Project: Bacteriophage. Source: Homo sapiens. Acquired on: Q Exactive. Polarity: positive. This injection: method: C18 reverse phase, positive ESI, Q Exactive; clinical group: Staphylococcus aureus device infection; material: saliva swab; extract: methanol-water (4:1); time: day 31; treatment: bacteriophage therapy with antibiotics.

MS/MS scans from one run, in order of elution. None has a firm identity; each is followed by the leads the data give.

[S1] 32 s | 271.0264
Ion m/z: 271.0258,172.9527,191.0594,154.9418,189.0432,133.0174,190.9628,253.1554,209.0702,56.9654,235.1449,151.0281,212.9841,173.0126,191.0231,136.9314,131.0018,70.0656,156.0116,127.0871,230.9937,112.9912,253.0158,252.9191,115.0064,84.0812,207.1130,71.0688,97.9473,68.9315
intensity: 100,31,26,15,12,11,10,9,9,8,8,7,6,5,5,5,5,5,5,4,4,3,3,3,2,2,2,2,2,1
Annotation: Neutral losses: HPO3 to 191.0594. Fragments with one fitting formula: 70.0656 C4H8N+. Possible markers: 70.0656 (proline immonium). No confident formula. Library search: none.

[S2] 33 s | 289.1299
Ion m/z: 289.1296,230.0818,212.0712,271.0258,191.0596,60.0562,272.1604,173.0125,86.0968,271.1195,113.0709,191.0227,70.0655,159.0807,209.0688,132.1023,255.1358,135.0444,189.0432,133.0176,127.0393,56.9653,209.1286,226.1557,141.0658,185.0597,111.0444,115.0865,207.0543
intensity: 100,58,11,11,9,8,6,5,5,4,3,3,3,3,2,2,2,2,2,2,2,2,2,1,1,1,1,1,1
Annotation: Best ion formula, uncertain: C14H17N4O3+.
Fragment ions: 70.0655 = C4H8N+; 86.0968 = C5H12N+; 113.0709 = C5H9N2O+; 159.0807 = C11H11O+; 191.0596 = C13H7N2+; 212.0712 = C13H10NO2+; 230.0818 = C13H12NO3+; 271.1195 = C14H15N4O2+; 289.1296 = C14H17N4O3+ precursor

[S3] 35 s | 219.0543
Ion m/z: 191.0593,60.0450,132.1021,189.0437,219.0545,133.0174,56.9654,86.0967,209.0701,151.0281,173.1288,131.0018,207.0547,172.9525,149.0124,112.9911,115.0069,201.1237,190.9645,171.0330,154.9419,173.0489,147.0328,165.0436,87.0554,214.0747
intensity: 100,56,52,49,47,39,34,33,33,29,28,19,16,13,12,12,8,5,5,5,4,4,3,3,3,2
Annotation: Probably not a sample metabolite as such: calcium adduct ion, CaC7H15O5+.

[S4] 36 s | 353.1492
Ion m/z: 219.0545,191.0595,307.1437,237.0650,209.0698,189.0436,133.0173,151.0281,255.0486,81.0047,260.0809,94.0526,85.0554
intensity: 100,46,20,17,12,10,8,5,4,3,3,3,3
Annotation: Neutral losses: CH2O2 to 307.1437. Candidate ion formulas, none certain: C16H27NaO5P+ (score 0.43, explains 84%); C12H25N4O6S+ (score 0.30, explains 78%). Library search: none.

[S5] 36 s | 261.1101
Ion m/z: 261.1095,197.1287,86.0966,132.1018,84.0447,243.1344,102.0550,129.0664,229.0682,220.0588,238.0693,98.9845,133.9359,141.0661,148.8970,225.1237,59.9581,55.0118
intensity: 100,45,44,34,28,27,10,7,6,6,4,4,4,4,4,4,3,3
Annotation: Fragments with one fitting formula: 141.0661 C6H9N2O2+, 132.1018 C6H14NO2+, 129.0664 C5H9N2O2+, 102.0550 C4H8NO2+, 86.0966 C5H12N+, 84.0447 C4H6NO+. Possible markers: 86.0966 (leucine or isoleucine immonium), 84.0447 (glutamate or glutamine fragment). No confident formula. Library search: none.

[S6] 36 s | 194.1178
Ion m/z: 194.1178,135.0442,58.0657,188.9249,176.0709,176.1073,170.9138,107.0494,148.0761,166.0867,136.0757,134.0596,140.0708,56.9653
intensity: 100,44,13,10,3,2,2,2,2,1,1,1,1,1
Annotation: [M]+ of C11H16NO2; a weak lead is (4-carboxyphenyl)methyl-trimethylazanium, C[N+](C)(C)Cc1ccc(C(=O)O)cc1 or something close to it.
Candidates for C11H16NO2 [M]+, with the chance of each: (4-carboxyphenyl)methyl-trimethylazanium, C[N+](C)(C)Cc1ccc(C(=O)O)cc1 49%; (3-carboxyphenyl)methyl-trimethylazanium, C[N+](C)(C)Cc1cccc(C(=O)O)c1 6%; none of these 45%
Fragment ions: 58.0657 = C3H8N+; 107.0494 = C7H7O+; 135.0442 = C8H7O2+; 176.1073 = C11H14NO+; 194.1178 = C11H16NO2+ precursor

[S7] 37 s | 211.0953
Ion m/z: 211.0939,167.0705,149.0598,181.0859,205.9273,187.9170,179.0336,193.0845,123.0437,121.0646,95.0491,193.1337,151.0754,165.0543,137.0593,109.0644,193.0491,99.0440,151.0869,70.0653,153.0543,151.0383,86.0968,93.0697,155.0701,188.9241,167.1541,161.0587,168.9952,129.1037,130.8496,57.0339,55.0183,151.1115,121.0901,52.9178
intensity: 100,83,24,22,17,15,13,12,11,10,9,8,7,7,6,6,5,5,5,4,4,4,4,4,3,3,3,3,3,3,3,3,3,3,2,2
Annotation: Neutral losses: H2O to 193.0845, CH2O to 181.0859. Fragments with one fitting formula: 151.0869 C8H11N2O+, 123.0437 C7H7O2+, 121.0646 C8H9O+, 99.0440 C5H7O2+, 95.0491 C6H7O+, 70.0653 C4H8N+. No confident formula. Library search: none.

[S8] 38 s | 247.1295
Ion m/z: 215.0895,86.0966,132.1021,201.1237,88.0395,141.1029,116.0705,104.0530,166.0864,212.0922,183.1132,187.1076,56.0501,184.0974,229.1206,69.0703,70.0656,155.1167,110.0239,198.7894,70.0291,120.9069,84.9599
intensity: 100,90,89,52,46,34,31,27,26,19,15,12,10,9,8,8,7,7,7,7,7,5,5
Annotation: Ion C10H19N2O5+, likely [M+H]+ of C10H18N2O5; structure open. Likely class: Carboxylic acids and derivatives.
Candidates for C10H18N2O5 [M+H]+, with the chance of each: Asp-Ile, CCC(C)C(NC(=O)C(N)CC(=O)O)C(=O)O 16%; aspartylleucine, CC(C)CC(NC(=O)C(N)CC(=O)O)C(=O)O 10%; none of these 74%
Fragment ions: 56.0501 = C3H6N+; 69.0703 = C5H9+; 70.0291 = C3H4NO+; 70.0656 = C4H8N+; 86.0966 = C5H12N+; 88.0395 = C3H6NO2+; 110.0239 = C5H4NO2+; 116.0705 = C5H10NO2+; 132.1021 = C6H14NO2+; 141.1029 = C7H13N2O+; 166.0864 = C9H12NO2+; 183.1132 = C9H15N2O2+; 184.0974 = C9H14NO3+; 187.1076 = C8H15N2O3+; 201.1237 = C9H17N2O3+; 212.0922 = C10H14NO4+

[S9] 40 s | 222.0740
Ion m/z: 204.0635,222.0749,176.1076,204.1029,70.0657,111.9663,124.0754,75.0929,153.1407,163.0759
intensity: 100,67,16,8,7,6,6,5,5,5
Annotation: Neutral losses: H2O to 204.0635. Fragments with one fitting formula: 124.0754 C7H10NO+, 70.0657 C4H8N+. Candidate ion formulas, none certain: C9H13NNaO4+ (score 0.19, explains 48%). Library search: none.

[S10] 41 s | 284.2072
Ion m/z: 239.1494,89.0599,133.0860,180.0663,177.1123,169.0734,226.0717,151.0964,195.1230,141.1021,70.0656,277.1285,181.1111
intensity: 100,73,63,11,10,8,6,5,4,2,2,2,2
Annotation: [M+NH4]+ of C12H26O6; best candidate, uncertain: 3,6,9,12,15-Pentaoxaheptadecan-1-ol, CCOCCOCCOCCOCCOCCO. Likely class: Organooxygen compounds.
Candidates for C12H26O6 [M+NH4]+, with the chance of each: 3,6,9,12,15-Pentaoxaheptadecan-1-ol, CCOCCOCCOCCOCCOCCO 53%; none of these 47%
Fragment ions: 89.0599 = C4H9O2+; 133.0860 = C6H13O3+; 151.0964 = C6H15O4+; 239.1494 = C10H23O6+

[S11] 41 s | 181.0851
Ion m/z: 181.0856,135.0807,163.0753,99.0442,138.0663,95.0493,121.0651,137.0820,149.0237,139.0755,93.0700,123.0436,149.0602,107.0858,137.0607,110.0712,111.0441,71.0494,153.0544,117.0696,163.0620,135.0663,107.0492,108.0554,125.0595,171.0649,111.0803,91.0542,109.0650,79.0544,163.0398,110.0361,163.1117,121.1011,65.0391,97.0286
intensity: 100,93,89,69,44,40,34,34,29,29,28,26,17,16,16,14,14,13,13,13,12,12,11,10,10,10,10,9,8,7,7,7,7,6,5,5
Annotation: Ion C10H13O3+, likely [M+H]+ of C10H12O3; structure open.
Candidates for C10H12O3 [M+H]+, with the chance of each: Coniferyl alcohol, COc1cc(C=CCO)ccc1O 5%; none of these 95%
Fragment ions: 65.0391 = C5H5+; 71.0494 = C4H7O+; 79.0544 = C6H7+; 91.0542 = C7H7+; 93.0700 = C7H9+; 95.0493 = C6H7O+; 97.0286 = C5H5O2+; 99.0442 = C5H7O2+; 107.0492 = C7H7O+; 107.0858 = C8H11+; 109.0650 = C7H9O+; 111.0441 = C6H7O2+; 111.0803 = C7H11O+; 117.0696 = C9H9+; 121.0651 = C8H9O+; 123.0436 = C7H7O2+; 125.0595 = C7H9O2+; 135.0807 = C9H11O+; 137.0607 = C8H9O2+; 139.0755 = C8H11O2+; 149.0602 = C9H9O2+; 153.0544 = C8H9O3+; 163.0753 = C10H11O2+; 181.0856 = C10H13O3+ precursor

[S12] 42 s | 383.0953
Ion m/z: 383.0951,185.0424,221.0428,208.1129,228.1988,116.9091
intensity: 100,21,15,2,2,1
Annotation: Ion C15H20NaO10+, likely [M+Na]+ of C15H20O10; structure open.
Candidates for C15H20O10 [M+Na]+, with the chance of each: COc1cc(C(=O)OC2OC(CO)C(O)C(O)C2O)cc(O)c1OC 9%; Benzoic acid + 1O, 2MeO, O-Hex, COc1cc(C(=O)OC2OC(CO)C(O)C(O)C2O)cc(OC)c1O 8%; Glucosyringic acid, COc1cc(C(=O)O)cc(OC)c1OC1OC(CO)C(O)C(O)C1O 8%; COc1cc(C(=O)O)c(OC)cc1OC1OC(CO)C(O)C(O)C1O (in silico) 3%; none of these 72%
Fragment ions: 185.0424 = C6H10NaO5+; 221.0428 = C9H10NaO5+; 383.0951 = C15H20NaO10+ precursor

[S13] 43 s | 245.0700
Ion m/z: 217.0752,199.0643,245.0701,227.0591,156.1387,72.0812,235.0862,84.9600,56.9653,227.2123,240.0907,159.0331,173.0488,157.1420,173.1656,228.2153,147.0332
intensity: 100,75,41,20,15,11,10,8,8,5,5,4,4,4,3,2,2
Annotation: Likely metal adduct ion.

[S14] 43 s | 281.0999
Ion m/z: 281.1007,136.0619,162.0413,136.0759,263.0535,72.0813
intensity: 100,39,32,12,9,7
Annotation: Best ion formula, uncertain: C10H13N6O4+.
Candidates for C10H12N6O4 [M+H]+, with the chance of each: 3-hydroxy-2-(7H-purin-6-ylcarbamoylamino)butanoic acid, CC(O)C(NC(=O)Nc1ncnc2nc[nH]c12)C(=O)O 42%; none of these 58%
Fragment ions: 72.0813 = C4H10N+; 136.0619 = C5H6N5+; 162.0413 = C6H4N5O+; 281.1007 = C10H13N6O4+ precursor

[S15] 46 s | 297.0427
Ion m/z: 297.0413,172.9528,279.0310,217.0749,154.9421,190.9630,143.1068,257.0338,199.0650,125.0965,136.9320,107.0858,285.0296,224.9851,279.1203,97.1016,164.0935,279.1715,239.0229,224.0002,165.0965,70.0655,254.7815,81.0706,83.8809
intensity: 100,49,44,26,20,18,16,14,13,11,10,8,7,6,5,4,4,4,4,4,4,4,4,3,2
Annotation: Neutral losses: H3PO4 to 199.0650. Fragments with one fitting formula: 107.0858 C8H11+, 70.0655 C4H8N+. No confident formula. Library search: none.

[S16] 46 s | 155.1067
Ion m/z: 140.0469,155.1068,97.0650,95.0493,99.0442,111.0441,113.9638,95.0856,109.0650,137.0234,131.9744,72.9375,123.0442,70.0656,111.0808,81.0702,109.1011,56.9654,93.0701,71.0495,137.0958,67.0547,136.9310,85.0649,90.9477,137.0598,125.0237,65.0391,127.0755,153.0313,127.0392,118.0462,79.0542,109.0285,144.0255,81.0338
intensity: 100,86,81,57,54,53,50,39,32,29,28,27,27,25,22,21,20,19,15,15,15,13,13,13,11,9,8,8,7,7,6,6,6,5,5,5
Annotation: Neutral losses: CH2O2 to 109.1011, C2H6O to 109.0650, C4H8 to 99.0442, C2H4O2 to 95.0856. Fragments with one fitting formula: 137.0958 C9H13O+, 127.0755 C7H11O2+, 111.0808 C7H11O+, 111.0441 C6H7O2+, 109.1011 C8H13+, 109.0650 C7H9O+, 99.0442 C5H7O2+, 97.0650 C6H9O+, 95.0856 C7H11+, 95.0493 C6H7O+, 93.0701 C7H9+, 85.0649 C5H9O+, 81.0702 C6H9+, 79.0542 C6H7+, 71.0495 C4H7O+, 67.0547 C5H7+, 65.0391 C5H5+. No confident formula. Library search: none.
